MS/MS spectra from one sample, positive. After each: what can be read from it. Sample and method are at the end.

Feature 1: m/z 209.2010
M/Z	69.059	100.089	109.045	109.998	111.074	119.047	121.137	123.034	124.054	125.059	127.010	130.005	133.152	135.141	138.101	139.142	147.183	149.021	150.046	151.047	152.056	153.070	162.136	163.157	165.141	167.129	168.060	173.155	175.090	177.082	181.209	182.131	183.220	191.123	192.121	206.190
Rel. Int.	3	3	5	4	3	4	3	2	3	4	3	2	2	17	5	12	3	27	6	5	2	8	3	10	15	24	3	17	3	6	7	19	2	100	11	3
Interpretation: Composition C13H25N2+; not identified further. A better scan would help confirm this. Much of the strong signal is not assigned to this ion. Retention time: 4516 s.

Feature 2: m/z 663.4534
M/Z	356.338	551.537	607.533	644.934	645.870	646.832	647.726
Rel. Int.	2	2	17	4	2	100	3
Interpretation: Composition C42H64O4P+; not identified further. A better scan would help confirm this. Much of the strong signal is not assigned to this ion. Retention time: 4555 s.

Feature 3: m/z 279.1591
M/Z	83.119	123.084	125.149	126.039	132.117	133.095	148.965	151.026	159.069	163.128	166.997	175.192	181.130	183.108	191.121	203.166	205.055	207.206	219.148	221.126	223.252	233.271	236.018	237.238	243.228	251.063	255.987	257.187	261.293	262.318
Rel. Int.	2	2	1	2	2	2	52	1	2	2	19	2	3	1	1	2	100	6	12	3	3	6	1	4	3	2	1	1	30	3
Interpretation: Composition C16H23O4+; not identified further. A better scan would help confirm this. Much of the strong signal is not assigned to this ion. Retention time: 4559 s.

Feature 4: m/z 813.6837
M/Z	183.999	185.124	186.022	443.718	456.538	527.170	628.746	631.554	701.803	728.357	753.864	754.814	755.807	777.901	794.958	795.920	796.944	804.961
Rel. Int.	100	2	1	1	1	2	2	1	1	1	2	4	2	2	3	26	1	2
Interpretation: Ion formula probably C47H94N2O6P+. A better scan would help confirm this. Retention time: 4546 s.

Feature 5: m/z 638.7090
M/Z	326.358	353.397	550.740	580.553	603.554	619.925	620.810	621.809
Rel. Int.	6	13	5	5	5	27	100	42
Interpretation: Likely inorganic or metal-containing ion. Confidence 0.65. Retention time: 4543 s.

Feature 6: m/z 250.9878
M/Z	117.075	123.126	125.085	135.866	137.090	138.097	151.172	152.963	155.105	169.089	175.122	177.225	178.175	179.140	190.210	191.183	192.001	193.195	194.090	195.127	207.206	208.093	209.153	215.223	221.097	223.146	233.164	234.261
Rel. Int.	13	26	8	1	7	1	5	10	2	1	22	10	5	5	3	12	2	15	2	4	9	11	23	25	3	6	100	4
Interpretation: Likely inorganic or metal-containing ion. A better scan would help confirm this. Confidence 0.78. Retention time: 4541 s.

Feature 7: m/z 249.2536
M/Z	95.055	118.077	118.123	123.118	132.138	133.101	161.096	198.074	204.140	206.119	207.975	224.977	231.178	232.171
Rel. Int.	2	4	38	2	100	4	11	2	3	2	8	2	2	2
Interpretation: Low-mass fragments fit 132.138 C7H18NO+, 118.123 C6H16NO+. Retention time: 4514 s.

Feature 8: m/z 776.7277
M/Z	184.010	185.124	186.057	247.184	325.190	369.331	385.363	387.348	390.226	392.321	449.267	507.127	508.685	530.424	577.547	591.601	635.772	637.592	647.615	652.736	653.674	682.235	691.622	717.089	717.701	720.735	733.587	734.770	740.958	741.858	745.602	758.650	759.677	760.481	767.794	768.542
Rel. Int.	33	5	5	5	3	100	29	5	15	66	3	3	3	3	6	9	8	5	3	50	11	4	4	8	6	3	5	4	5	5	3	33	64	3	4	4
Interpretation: Ion formula probably C53H94NO2+. Much of the strong signal is not assigned to this ion. Retention time: 4522 s.

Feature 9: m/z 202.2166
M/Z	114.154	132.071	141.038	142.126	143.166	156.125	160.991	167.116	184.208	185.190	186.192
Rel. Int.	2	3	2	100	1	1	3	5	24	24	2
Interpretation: Ion formula probably C12H28NO+. Much of the strong signal is not assigned to this ion. Retention time: 4554 s.

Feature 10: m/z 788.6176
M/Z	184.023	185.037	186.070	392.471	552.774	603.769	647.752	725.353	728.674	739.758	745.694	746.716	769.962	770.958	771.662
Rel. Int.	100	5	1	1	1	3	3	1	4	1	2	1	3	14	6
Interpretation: Ion formula probably C44H87NO8P+. A better scan would help confirm this. Retention time: 4499 s.

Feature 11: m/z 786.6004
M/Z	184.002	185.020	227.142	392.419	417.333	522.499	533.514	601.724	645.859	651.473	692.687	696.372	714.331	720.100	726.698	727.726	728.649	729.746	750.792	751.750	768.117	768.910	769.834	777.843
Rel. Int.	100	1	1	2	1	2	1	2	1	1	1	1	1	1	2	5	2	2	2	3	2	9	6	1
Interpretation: Ion formula probably C44H85NO8P+. A better scan would help confirm this. Confidence 0.73. Retention time: 4513 s.

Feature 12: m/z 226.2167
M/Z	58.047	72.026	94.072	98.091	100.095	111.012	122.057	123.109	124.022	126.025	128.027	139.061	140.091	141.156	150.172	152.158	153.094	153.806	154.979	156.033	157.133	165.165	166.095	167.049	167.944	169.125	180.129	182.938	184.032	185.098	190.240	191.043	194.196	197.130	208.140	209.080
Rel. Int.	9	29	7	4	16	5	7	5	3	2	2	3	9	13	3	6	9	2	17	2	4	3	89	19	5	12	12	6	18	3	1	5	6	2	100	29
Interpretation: Composition C14H28NO+; not identified further. A better scan would help confirm this. Much of the strong signal is not assigned to this ion. Retention time: 4557 s.

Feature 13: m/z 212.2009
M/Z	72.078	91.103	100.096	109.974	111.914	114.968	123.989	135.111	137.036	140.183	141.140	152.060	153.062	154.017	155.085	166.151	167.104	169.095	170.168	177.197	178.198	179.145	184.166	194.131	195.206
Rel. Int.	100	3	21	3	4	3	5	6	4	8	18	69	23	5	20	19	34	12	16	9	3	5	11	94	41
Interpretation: Ion formula probably C13H26NO+. Much of the strong signal is not assigned to this ion. Retention time: 4558 s.

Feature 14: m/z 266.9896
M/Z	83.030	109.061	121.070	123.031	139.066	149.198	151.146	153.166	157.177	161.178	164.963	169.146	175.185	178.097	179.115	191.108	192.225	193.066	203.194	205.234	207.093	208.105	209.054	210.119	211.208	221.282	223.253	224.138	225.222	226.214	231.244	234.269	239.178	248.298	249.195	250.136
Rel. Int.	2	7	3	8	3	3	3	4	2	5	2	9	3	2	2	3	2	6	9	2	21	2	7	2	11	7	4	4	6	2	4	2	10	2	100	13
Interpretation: Likely inorganic or metal-containing ion. A better scan would help confirm this. Confidence 0.78. Retention time: 4540 s.

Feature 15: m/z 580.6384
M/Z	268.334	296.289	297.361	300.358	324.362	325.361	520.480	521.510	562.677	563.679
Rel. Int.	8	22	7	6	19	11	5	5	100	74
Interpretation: Likely inorganic or metal-containing ion. Confidence 0.80. Retention time: 4532 s.

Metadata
Organism: Homo sapiens
Mass spectrometer: LTQ Orbitrap Velos
Preparation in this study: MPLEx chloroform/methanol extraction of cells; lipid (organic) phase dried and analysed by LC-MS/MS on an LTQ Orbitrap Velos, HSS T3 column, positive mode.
This injection: material: primary lung fibroblasts; time: 24 h; treatment: mock infection (no virus); method: lipidomics LC-MS/MS, positive mode, HSS T3, LTQ Orbitrap Velos
Study: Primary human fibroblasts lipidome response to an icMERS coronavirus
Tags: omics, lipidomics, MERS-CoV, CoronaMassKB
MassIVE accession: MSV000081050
